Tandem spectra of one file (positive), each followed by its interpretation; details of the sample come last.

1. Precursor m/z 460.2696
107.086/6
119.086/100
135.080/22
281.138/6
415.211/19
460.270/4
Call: By mass alone: 135.080 C9H11O+, 119.086 C9H11+, 107.086 C8H11+. CE 30.

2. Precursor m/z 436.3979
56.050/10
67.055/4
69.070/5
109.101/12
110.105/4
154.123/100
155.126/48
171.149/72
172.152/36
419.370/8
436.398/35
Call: Ion formula C27H51N2O2+; adduct and structure open. What was isolated is the M+1 isotope of that ion. Confidence 0.98. CE 30.

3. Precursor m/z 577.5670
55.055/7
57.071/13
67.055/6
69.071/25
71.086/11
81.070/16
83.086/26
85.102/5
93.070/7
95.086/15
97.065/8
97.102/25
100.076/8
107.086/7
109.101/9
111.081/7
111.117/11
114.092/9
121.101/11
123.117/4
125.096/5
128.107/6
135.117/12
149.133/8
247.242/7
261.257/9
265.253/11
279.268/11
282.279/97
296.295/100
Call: Ion formula probably C37H73N2O2+. CE 30.

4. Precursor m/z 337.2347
55.055/2 [C4H7+]
57.034/2 [C3H5O+]
57.071/2 [C4H9+ (piece *CCCC)]
67.055/2 [C5H7+]
69.034/2 [C4H5O+]
69.071/3 [C5H9+]
71.050/1 [C4H7O+]
73.029/1 [C3H5O2+]
79.055/3 [C6H7+]
81.070/5 [C6H9+]
83.050/1 [C5H7O+]
83.086/2 [C6H11+]
85.029/1 [C4H5O2+]
85.065/5 [C5H9O+]
87.044/1 [C4H7O2+]
91.055/1 [C7H7+]
93.070/1 [C7H9+]
95.086/1 [C7H11+]
97.065/1 [C6H9O+]
99.081/1 [C6H11O+]
103.039/1 [C4H7O3+]
107.086/2 [C8H11+]
109.065/2 [C7H9O+]
111.044/1 [C6H7O2+]
111.081/5 [C7H11O+]
127.075/4 [C7H11O2+]
133.101/5 [C10H13+]
147.080/1 [C10H11O+]
149.096/20 [C10H13O+]
153.091/5 [C9H13O2+]
171.101/9 [C9H15O3+]
189.112/3 [C9H17O4+]
337.235/100 [precursor]
Call: Likely Dibutyl sebacate, CCCCOC(=O)CCCCCCCCC(=O)OCCCC (C18H34O4, [M+Na]+). Class: Fatty Acyls. This ion alone may not settle the call. Confidence 0.83. CE 30.

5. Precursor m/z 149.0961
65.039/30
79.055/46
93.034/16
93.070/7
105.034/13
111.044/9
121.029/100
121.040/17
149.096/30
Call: Ion formula C10H13O+; adduct and structure open. May be an in-source fragment. CE 30.

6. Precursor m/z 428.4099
57.071/5 [C4H9+]
70.066/4 [C4H8N+]
71.086/4 [C5H11+]
88.076/9 [C4H10NO+]
102.092/7 [C5H12NO+]
199.169/2 [C12H23O2+]
200.201/47 [C12H26NO+]
218.211/4 [C12H28NO2+]
227.200/4
228.232/5 [C14H30NO+]
255.232/45
256.263/2
428.410/100 [precursor]
Call: Ion formula probably C26H54NO3+. Confidence 0.58. CE 30.

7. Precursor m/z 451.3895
83.086/5 [C6H11+]
97.102/8 [C7H13+]
107.086/10 [C8H11+]
124.112/5 [C8H14N+]
125.096/11 [C8H13O+]
135.080/9 [C9H11O+]
142.123/7 [C8H16NO+]
153.091/10 [C9H13O2+]
170.117/100 [C9H16NO2+]
187.144/38 [C9H19N2O2+]
Call: Ion formula probably C27H51N2O3+. Confidence 0.51. CE 30.

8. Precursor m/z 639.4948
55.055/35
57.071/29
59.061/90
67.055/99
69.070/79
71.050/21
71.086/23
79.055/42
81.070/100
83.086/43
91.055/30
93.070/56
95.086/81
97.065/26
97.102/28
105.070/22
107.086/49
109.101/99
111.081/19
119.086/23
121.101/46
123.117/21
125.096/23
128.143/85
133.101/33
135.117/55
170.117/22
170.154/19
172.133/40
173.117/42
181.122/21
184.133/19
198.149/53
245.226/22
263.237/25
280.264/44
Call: By mass alone: 170.154 C10H20NO+, 135.117 C10H15+, 128.143 C8H18N+, 125.096 C8H13O+, 123.117 C9H15+, 121.101 C9H13+, 119.086 C9H11+, 111.081 C7H11O+, 109.101 C8H13+, 107.086 C8H11+, 105.070 C8H9+, 97.102 C7H13+, 97.065 C6H9O+, 95.086 C7H11+, 93.070 C7H9+, 91.055 C7H7+, 83.086 C6H11+, 81.070 C6H9+, 79.055 C6H7+, 71.086 C5H11+, 71.050 C4H7O+, 69.070 C5H9+, 67.055 C5H7+, 59.061 C2H7N2+, 57.071 C4H9+, 55.055 C4H7+. CE 30.

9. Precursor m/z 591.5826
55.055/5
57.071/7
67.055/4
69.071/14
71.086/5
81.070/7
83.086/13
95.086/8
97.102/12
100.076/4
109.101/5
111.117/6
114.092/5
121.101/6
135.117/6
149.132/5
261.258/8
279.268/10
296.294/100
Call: Ion formula probably C38H75N2O2+. CE 30.

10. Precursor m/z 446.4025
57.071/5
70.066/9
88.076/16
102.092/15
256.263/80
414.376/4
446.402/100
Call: By mass alone: 102.092 C5H12NO+, 88.076 C4H10NO+, 70.066 C4H8N+, 57.071 C4H9+. CE 30.

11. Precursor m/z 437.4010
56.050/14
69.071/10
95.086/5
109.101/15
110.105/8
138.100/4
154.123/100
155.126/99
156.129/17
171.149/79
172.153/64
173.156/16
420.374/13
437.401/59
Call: Ion formula probably C27H51N2O2+. What was isolated is the M+2 isotope of that ion. CE 30.

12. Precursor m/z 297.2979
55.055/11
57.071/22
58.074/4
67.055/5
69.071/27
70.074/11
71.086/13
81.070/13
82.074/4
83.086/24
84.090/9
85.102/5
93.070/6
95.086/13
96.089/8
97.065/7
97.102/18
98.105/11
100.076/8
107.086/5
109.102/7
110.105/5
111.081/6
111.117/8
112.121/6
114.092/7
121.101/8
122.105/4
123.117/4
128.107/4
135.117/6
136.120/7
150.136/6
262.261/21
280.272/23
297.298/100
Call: Ion formula C19H38NO+; adduct and structure open. What was isolated is the M+1 isotope of that ion. Confidence 0.94. CE 30.

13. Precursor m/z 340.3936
57.071/2 [C4H9+]
60.081/7 [C3H10N+]
71.086/2 [C5H11+]
85.097/1
85.102/1 [C6H13+]
340.393/100 [precursor]
Call: Ion formula probably C23H50N+. Confidence 0.75. CE 30.

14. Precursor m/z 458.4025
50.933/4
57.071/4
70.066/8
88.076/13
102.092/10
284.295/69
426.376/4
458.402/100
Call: By mass alone: 102.092 C5H12NO+, 88.076 C4H10NO+, 70.066 C4H8N+. CE 30.

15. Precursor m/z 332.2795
57.071/6 [C4H9+]
67.055/10 [C5H7+]
69.070/15 [C5H9+]
79.055/8 [C6H7+]
81.070/26 [C6H9+]
83.050/5 [C5H7O+]
93.070/13 [C7H9+]
95.086/13 [C7H11+]
97.065/6 [C6H9O+]
97.102/13 [C7H13+]
105.070/7 [C8H9+]
107.086/10 [C8H11+]
109.102/6 [C8H13+]
111.117/6 [C8H15+]
119.086/8 [C9H11+]
121.101/52 [C9H13+]
131.086/8 [C10H11+]
133.101/7 [C10H13+]
135.117/6 [C10H15+]
139.112/56 [C9H15O+]
145.101/4 [C11H13+]
147.117/4 [C11H15+]
149.096/10 [C10H13O+]
149.133/5 [C11H17+]
157.122/8 [C9H17O2+]
167.107/5 [C10H15O2+]
203.128/94 [C10H19O4+]
205.195/4 [C15H25+]
217.195/4 [C16H25+]
259.190/100
297.258/8
315.251/25
315.272/13
Call: Ion formula C18H38NO4+; adduct and structure open. Class: Fatty Acyls. Confidence 1.00. CE 30.
